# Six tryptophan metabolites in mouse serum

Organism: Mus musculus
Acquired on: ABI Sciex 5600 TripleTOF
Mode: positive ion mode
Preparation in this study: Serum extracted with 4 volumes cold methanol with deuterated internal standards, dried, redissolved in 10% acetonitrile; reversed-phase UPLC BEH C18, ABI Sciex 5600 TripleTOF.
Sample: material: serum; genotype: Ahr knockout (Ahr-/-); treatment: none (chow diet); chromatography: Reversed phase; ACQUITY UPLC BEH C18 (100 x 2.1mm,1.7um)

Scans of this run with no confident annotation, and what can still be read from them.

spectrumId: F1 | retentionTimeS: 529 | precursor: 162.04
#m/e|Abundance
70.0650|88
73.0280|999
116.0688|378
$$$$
Low-mass fragments fit 73.0280 C3H5O2+.

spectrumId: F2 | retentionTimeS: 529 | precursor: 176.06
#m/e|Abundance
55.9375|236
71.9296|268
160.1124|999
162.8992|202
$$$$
Reads as inorganic or metal-containing ion. A better scan would help confirm this. Estimated probability 0.78.

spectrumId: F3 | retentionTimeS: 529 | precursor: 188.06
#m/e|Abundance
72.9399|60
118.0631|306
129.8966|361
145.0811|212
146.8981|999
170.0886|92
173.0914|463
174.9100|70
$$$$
Reads as inorganic or metal-containing ion. A better scan would help confirm this. Estimated probability 0.78.

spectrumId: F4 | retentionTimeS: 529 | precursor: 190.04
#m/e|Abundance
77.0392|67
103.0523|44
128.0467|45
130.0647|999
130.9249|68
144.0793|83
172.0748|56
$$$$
Reads as inorganic or metal-containing ion. A better scan would help confirm this. Estimated probability 0.78.

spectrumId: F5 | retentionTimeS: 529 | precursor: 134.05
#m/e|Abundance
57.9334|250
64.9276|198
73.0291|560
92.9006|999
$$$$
Reads as inorganic or metal-containing ion. A better scan would help confirm this. Estimated probability 0.78.

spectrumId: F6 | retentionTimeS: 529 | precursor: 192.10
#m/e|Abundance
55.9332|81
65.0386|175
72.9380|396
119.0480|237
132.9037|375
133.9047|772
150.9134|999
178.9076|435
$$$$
Reads as inorganic or metal-containing ion. A better scan would help confirm this. Estimated probability 0.78.

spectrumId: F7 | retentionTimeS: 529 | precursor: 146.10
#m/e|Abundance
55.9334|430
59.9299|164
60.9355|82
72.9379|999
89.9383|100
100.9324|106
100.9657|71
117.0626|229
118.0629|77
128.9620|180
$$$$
Reads as inorganic or metal-containing ion. Estimated probability 0.80.

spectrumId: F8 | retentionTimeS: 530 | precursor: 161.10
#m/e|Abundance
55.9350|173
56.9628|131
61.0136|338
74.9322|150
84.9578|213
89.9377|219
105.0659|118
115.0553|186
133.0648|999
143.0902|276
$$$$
Reads as inorganic or metal-containing ion. A better scan would help confirm this. Estimated probability 0.78.

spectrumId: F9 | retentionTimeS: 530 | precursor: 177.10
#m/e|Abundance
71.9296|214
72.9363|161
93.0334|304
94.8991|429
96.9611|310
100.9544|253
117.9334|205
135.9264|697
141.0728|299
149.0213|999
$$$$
Reads as inorganic or metal-containing ion. A better scan would help confirm this. Estimated probability 0.78.

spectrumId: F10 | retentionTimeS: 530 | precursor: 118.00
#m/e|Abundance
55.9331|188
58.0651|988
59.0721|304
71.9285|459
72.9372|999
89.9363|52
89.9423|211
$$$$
Reads as inorganic or metal-containing ion. Estimated probability 0.80.

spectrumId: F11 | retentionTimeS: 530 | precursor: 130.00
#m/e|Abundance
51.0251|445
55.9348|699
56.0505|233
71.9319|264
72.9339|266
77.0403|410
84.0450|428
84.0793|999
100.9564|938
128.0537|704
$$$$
Reads as inorganic or metal-containing ion. A better scan would help confirm this. Estimated probability 0.78.

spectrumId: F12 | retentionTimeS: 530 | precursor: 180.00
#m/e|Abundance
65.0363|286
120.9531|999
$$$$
Reads as inorganic or metal-containing ion. A better scan would help confirm this. Estimated probability 0.78.

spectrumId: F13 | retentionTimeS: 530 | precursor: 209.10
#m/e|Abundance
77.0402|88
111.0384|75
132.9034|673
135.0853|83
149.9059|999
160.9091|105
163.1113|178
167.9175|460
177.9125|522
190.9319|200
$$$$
Reads as inorganic or metal-containing ion. Estimated probability 0.80.

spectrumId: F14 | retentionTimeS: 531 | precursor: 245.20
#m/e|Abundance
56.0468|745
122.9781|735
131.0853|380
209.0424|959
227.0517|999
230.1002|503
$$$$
Reads as inorganic or metal-containing ion. A better scan would help confirm this. Estimated probability 0.78.

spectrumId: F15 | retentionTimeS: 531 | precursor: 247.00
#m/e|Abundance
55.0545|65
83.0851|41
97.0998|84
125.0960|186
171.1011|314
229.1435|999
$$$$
Reads as inorganic or metal-containing ion. A better scan would help confirm this. Estimated probability 0.78.

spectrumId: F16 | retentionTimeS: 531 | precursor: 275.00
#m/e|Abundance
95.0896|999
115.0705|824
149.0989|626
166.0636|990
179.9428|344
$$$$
Reads as inorganic or metal-containing ion. A better scan would help confirm this. Estimated probability 0.78.

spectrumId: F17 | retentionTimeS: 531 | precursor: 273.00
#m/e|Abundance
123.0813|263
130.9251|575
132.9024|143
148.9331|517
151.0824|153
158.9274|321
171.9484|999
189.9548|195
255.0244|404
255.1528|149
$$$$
Reads as inorganic or metal-containing ion. Estimated probability 0.80.

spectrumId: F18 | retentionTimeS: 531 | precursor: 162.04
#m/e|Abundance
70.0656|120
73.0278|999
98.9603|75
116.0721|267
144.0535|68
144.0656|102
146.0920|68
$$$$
Unknown.

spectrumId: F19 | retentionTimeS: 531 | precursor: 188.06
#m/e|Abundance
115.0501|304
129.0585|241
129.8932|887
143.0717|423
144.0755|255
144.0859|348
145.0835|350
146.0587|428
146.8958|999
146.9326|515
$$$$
Reads as inorganic or metal-containing ion. A better scan would help confirm this. Estimated probability 0.78.

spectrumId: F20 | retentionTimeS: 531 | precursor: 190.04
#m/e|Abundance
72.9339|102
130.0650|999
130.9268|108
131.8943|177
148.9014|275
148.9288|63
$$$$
Reads as inorganic or metal-containing ion. A better scan would help confirm this. Estimated probability 0.78.

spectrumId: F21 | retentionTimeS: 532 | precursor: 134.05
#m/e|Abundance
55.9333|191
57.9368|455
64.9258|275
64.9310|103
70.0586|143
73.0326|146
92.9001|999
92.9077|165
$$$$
Reads as inorganic or metal-containing ion. A better scan would help confirm this. Estimated probability 0.78.

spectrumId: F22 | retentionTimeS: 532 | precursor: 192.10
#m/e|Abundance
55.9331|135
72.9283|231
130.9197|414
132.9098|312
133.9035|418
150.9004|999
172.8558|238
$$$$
Reads as inorganic or metal-containing ion. A better scan would help confirm this. Estimated probability 0.78.

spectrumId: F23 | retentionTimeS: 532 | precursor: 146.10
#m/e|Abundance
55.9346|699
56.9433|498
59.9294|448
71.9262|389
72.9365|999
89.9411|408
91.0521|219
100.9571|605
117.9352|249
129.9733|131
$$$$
Reads as inorganic or metal-containing ion. Estimated probability 0.80.

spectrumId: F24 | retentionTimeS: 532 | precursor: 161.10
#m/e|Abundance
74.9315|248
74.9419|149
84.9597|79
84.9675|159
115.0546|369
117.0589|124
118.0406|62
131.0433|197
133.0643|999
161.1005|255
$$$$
Reads as inorganic or metal-containing ion. A better scan would help confirm this. Estimated probability 0.78.

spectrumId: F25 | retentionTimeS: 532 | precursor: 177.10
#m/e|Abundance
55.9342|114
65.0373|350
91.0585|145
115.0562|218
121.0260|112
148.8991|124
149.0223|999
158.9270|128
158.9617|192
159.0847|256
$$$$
Reads as inorganic or metal-containing ion. A better scan would help confirm this. Estimated probability 0.78.

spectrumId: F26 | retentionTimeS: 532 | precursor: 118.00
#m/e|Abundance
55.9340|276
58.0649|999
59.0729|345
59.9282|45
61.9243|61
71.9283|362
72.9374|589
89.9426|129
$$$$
Reads as inorganic or metal-containing ion. Estimated probability 0.80.

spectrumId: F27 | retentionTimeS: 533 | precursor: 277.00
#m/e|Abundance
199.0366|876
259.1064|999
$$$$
Reads as inorganic or metal-containing ion. A better scan would help confirm this. Estimated probability 0.78.

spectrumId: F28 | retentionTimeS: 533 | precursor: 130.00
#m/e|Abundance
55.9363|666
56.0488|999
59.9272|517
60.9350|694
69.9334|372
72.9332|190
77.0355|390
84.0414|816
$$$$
Reads as inorganic or metal-containing ion. Estimated probability 0.80.

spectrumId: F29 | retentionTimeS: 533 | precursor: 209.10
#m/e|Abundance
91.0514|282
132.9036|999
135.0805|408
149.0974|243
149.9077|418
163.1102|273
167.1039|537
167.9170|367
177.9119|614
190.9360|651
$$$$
Reads as inorganic or metal-containing ion. A better scan would help confirm this. Estimated probability 0.78.

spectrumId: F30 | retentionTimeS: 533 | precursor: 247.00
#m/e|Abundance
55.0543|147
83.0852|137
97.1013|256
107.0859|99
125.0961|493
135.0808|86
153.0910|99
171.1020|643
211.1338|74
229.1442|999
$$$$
Low-mass fragments fit 55.0543 C4H7+.

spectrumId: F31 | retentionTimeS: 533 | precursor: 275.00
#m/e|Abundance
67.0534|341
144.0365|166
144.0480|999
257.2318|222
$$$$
Reads as inorganic or metal-containing ion. A better scan would help confirm this. Estimated probability 0.78.

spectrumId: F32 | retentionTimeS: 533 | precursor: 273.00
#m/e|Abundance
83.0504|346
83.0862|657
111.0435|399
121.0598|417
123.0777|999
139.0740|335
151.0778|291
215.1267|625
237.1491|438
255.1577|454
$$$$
Reads as inorganic or metal-containing ion. A better scan would help confirm this. Estimated probability 0.78.

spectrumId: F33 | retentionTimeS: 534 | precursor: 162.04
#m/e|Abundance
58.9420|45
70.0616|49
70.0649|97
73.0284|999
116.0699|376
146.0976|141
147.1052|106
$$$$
Low-mass fragments fit 73.0284 C3H5O2+.

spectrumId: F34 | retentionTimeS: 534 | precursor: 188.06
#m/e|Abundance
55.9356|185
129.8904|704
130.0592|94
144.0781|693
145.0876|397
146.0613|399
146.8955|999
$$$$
Reads as inorganic or metal-containing ion. A better scan would help confirm this. Estimated probability 0.78.
